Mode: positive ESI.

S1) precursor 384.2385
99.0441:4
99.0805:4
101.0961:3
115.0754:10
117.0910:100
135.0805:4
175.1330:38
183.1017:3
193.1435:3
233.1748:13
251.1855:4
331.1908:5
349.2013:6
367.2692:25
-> Assigned ions: 233.1748 C12H25O4+, 175.1330 C9H19O3+, 117.0910 C6H13O2+. Likely formula C20H30O6 ([M+NH4]+, ion C20H34NO6+). (p = 0.84). Observed at 6.4 min.

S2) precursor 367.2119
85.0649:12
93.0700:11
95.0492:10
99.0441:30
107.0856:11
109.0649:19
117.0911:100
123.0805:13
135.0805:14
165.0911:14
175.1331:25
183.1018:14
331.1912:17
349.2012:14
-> Precursor loses H2O to 349.2012, 2 H2O to 331.1912. The ion is C20H31O6+. This scan alone may not settle the call. (p = 0.96). Observed at 6.4 min.

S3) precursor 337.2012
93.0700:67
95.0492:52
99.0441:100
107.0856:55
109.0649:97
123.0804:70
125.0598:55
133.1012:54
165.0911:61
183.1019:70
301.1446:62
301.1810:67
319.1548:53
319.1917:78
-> Precursor loses H2O to 319.1917, 2 H2O to 301.1810. The ion is C19H29O5+. This scan alone may not settle the call. (p = 0.98). Observed at 6.5 min.

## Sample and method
Source given for the study: environmental samples
MS platform: Q Exactive
Study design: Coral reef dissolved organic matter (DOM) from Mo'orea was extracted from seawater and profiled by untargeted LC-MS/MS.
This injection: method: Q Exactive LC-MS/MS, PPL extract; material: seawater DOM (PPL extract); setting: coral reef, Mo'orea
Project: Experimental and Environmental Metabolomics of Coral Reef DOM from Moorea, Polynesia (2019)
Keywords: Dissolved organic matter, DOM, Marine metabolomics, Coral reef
